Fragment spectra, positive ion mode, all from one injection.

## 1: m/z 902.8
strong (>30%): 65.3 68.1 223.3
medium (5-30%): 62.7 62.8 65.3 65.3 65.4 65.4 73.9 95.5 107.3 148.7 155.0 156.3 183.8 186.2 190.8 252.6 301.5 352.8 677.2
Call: Ion formula probably C55H109NNaO6+. This ion alone may not settle the call. It comes off at 21.9 min. Collision energy 30.

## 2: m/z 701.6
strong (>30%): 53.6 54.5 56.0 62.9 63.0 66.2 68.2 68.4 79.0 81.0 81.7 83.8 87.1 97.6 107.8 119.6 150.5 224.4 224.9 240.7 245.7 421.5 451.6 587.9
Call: The ion is C42H82N2NaO4+. This ion alone may not settle the call. It comes off at 21.9 min. Collision energy 30.

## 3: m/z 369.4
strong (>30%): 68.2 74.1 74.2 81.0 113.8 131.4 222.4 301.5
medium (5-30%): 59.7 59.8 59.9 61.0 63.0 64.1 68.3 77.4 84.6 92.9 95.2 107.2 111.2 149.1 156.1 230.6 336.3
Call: The ion is C27H45+. This scan alone may not settle the call. It comes off at 21.9 min. Collision energy 30.

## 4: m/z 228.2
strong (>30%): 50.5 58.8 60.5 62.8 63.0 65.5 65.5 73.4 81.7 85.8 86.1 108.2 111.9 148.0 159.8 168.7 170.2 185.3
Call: The ion is C13H26NO2+. This scan alone may not settle the call. It comes off at 21.9 min. Collision energy 30.

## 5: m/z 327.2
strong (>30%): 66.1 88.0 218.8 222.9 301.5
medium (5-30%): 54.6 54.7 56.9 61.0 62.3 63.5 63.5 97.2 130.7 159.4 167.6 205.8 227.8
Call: The ion is C17H36NaO4+. This ion alone may not settle the call. It comes off at 21.8 min. Collision energy 30.

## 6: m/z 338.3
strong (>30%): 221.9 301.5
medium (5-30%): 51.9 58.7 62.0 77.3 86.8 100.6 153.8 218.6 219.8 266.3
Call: Ion formula probably C22H44NO+. This scan alone may not settle the call. It comes off at 21.9 min. Collision energy 30.

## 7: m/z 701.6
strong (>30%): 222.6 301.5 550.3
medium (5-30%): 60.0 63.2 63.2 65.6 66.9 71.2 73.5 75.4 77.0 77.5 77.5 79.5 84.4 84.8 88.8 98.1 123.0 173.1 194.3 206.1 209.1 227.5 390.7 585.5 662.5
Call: Ion formula probably C42H82N2NaO4+. This ion alone may not settle the call. It comes off at 21.8 min. Collision energy 30.

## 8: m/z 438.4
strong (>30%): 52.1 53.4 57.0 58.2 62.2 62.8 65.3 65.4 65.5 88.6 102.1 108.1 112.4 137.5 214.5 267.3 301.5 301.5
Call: The ion is C23H52NO6+. This scan alone may not settle the call. It comes off at 21.9 min. Collision energy 30.

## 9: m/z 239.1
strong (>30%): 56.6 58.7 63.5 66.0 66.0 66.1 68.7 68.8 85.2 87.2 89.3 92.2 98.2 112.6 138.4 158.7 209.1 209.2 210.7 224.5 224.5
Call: The ion is C10H23O6+. This scan alone may not settle the call. The spectrum may be mixed. It comes off at 21.8 min. Collision energy 30.

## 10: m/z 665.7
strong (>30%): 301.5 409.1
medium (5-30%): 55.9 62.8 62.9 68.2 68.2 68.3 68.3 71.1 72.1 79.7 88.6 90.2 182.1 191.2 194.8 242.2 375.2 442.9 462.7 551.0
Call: Ion formula probably C42H85N2O3+. This scan alone may not settle the call. It comes off at 21.9 min. Collision energy 30.

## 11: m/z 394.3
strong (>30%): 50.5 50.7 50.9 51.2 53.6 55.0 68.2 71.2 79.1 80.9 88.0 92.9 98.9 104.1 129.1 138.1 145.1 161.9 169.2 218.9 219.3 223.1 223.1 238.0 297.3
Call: The ion is C21H48NO5+. This scan alone may not settle the call. It comes off at 21.9 min. Collision energy 30.

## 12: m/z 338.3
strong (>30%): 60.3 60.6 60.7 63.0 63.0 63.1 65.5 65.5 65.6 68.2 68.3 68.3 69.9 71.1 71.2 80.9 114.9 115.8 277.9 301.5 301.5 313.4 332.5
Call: Ion formula probably C22H44NO+. This scan alone may not settle the call. It comes off at 21.8 min. Collision energy 30.

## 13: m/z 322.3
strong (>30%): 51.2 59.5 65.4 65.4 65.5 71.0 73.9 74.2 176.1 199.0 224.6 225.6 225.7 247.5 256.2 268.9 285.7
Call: The ion is C17H40NO4+. This scan alone may not settle the call. It comes off at 21.9 min. Collision energy 30.

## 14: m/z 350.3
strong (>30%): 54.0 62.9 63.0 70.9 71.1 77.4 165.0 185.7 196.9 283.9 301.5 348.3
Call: The ion is C19H44NO4+. This scan alone may not settle the call. It comes off at 21.9 min. Collision energy 30.

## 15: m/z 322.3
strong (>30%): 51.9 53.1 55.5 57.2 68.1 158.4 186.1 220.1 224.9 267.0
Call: The ion is C17H40NO4+. This scan alone may not settle the call. It comes off at 22.0 min. Collision energy 30.

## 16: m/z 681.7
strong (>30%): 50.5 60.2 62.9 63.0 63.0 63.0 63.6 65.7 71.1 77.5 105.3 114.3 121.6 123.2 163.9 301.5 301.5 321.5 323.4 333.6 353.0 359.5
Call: The ion is C42H85N2O4+. This scan alone may not settle the call. It comes off at 21.9 min. Collision energy 30.

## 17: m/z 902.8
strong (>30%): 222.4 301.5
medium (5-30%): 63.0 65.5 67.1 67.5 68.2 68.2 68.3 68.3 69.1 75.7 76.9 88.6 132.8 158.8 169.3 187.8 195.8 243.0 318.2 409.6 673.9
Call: Ion formula probably C55H109NNaO6+. This ion alone may not settle the call. It comes off at 21.8 min. Collision energy 30.

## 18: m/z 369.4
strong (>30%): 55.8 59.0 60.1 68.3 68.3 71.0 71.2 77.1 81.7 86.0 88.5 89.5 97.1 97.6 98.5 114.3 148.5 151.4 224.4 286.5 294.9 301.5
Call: The ion is C27H45+. This scan alone may not settle the call. It comes off at 21.8 min. Collision energy 30.

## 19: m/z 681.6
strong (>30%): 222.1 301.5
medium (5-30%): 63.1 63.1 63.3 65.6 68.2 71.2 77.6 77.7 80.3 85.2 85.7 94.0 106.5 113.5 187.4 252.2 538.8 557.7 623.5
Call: The ion is C42H85N2O4+. This scan alone may not settle the call. It comes off at 21.9 min. Collision energy 30.

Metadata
Mass spectrometer: Thermo Q Exactive HF-X Orbitrap
This injection: run type: pooled QC; method: reversed phase C30, polarity switching; chromatography: Reversed phase; Thermo Accucore C30 (150 x 2.1 mm, 2.6 µm); material: Blood (plasma); sample source: Plasma VLDL Fraction; sec fraction: QC Pool
Dataset: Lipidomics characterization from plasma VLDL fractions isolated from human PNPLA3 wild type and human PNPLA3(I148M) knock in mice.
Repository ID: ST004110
